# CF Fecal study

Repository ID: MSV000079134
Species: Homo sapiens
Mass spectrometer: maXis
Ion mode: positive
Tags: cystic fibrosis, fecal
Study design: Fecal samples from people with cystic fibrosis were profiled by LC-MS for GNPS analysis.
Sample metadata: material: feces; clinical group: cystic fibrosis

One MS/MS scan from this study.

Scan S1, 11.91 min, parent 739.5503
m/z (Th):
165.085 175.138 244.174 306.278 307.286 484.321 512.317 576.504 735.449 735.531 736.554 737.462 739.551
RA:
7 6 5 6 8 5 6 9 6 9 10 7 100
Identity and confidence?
Tentative composition C40H77NNaO9+. The selected precursor is its M+1 isotope peak.
